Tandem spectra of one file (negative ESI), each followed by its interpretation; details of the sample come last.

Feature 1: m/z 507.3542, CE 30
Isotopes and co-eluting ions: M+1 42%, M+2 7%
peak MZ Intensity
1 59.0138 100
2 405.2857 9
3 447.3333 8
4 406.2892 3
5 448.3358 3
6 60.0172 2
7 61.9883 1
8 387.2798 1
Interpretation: Tentative formulas, best first: C26H51O9- (69% of fragment height). Under C26H51O9-: fragments: 447.3333 C24H47O7-, 405.2857 C21H41O7-, 59.0138 C2H3O2-. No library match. It comes off at 8.8 min.

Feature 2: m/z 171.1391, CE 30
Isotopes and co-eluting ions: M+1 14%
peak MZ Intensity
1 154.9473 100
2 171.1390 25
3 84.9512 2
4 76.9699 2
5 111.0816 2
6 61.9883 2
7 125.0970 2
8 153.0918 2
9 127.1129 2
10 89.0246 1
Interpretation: Likely formula C10H20O2 ([M-H]-, ion C10H19O2-). Much of the strong signal is not assigned to this ion. It comes off at 8.8 min.

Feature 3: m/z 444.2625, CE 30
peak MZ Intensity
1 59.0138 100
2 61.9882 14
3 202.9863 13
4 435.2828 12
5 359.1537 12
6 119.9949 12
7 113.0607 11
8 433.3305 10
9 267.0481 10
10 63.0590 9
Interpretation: By mass alone: 113.0607 C6H9O2-, 59.0138 C2H3O2-. Formula: undetermined. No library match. It comes off at 8.8 min.

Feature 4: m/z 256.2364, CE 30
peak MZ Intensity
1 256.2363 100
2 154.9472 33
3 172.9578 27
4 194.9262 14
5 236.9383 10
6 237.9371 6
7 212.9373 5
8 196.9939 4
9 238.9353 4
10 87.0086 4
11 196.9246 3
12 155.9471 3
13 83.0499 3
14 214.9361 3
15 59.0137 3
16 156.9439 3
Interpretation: The ion is C16H31O2-. What was isolated is the M+1 isotope of that ion. It comes off at 8.8 min.

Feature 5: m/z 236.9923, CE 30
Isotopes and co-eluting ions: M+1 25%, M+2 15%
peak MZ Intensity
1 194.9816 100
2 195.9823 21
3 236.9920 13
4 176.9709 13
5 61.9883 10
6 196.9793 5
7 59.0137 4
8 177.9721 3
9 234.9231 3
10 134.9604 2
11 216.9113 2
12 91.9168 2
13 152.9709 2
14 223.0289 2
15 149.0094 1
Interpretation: Reads as inorganic or metal-containing ion. Confidence 0.80. It comes off at 8.8 min.

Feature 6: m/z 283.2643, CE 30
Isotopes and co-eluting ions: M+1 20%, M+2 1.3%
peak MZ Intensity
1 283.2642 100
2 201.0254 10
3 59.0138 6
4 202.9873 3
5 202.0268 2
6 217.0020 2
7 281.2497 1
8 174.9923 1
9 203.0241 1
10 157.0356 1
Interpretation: Likely formula C18H36O2 ([M-H]-, ion C18H35O2-). It comes off at 8.8 min.

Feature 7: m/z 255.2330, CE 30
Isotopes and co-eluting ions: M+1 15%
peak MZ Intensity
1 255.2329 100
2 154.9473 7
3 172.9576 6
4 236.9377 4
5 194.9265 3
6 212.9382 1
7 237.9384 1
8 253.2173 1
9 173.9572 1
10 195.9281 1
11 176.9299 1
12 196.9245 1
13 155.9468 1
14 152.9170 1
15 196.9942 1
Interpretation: The ion is C16H31O2-. It comes off at 8.8 min.

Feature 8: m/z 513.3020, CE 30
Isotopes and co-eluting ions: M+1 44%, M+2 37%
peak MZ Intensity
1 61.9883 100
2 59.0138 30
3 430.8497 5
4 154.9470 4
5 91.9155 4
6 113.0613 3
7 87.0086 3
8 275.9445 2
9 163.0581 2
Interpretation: By mass alone: 59.0138 C2H3O2-. Tentative formulas, best first: C22H45N2O11- (68% of fragment height). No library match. It comes off at 8.8 min.

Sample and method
Sample origin: Homo sapiens
Acquired on: Thermo Q Exactive Orbitrap
Study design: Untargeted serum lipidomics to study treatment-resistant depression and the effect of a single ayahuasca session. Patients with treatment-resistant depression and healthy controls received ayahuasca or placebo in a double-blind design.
Sample: material: blood serum; clinical group: treatment-resistant depression; chromatography: Reversed phase; ACQUITY UPLC BEH C18 (50 x 2.1 mm, 1.7 µm); treatment: D
Data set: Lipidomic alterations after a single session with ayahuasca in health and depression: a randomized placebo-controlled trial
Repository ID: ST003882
